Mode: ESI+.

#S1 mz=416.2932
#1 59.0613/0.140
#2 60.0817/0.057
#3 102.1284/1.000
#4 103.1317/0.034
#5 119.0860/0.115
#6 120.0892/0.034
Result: Small ions: 119.0860 C9H11+, 102.1284 C6H16N+, 60.0817 C3H10N+, 59.0613 C2H7N2+. Eluted at 180 s.

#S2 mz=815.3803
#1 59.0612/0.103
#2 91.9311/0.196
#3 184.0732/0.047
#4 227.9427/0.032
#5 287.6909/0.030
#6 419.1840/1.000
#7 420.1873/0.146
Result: Tentative composition C48H56NaO10+. Another ion of the same compound would help confirm this. Eluted at 169 s.

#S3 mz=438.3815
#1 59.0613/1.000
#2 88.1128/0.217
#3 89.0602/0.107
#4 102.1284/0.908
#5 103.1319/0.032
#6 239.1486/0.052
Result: Tentative composition C23H52NO6+. Eluted at 161 s.
Peaks:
  239.1486: C10H23O6+ loss of C13H29N

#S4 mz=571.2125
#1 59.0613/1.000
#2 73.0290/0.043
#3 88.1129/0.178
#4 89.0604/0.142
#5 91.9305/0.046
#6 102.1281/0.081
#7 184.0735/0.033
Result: Small ions: 102.1281 C6H16N+, 89.0604 C4H9O2+, 88.1129 C5H14N+, 59.0613 C2H7N2+. Tentative formulas, best first: C29H35N2O8S+, score 0.11; C25H35N2O13+, score 0.09. Eluted at 162 s.

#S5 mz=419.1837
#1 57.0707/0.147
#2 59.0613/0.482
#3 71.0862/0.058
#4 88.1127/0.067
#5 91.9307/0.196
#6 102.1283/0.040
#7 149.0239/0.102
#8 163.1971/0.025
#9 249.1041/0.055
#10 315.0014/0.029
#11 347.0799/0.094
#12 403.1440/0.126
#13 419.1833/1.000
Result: Tentative composition C24H28NaO5+. Another ion of the same compound would help confirm this. Eluted at 180 s.

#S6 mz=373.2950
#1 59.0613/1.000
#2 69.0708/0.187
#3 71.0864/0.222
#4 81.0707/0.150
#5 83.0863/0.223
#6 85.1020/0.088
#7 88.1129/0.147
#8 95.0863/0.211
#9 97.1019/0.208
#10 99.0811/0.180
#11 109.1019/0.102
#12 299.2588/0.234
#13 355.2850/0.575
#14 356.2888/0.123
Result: The ion is C21H41O5+. Eluted at 180 s.
Peaks:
  355.2850: C21H39O4+ loss of H2O
  299.2588: C18H35O3+ loss of C3H6O2
  109.1019: C8H13+
  99.0811: C6H11O+
  97.1019: C7H13+
  95.0863: C7H11+
  85.1020: C6H13+
  83.0863: C6H11+
  81.0707: C6H9+
  71.0864: C5H11+
  69.0708: C5H9+

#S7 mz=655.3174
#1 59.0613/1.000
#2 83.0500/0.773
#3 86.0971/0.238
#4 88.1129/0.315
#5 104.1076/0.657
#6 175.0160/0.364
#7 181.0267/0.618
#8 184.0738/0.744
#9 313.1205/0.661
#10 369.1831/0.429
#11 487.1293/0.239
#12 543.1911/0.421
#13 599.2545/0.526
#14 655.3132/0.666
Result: Mass differences fit C4H8 to 599.2545. Small ions: 104.1076 C5H14NO+, 88.1129 C5H14N+, 86.0971 C5H12N+, 59.0613 C2H7N2+. Tentative formulas, best first: C40H44N2NaO5+, score 0.22. Eluted at 176 s.

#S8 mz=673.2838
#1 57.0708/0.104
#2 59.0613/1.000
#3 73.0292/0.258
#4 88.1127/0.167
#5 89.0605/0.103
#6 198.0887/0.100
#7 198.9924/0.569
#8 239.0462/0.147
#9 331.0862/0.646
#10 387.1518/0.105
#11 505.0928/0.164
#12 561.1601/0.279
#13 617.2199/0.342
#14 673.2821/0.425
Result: Mass differences fit C4H8 to 617.2199. Small ions: 89.0605 C4H9O2+, 88.1127 C5H14N+, 73.0292 C3H5O2+, 59.0613 C2H7N2+, 57.0708 C4H9+. Eluted at 179 s.

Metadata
Organism: Homo sapiens
Acquired on: Q-Exactive
Preparation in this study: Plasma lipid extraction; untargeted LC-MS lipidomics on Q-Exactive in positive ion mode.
Material: plasma
Method: positive mode LC-MS, Q-Exactive
Clinical group: early-stage lung cancer
Project: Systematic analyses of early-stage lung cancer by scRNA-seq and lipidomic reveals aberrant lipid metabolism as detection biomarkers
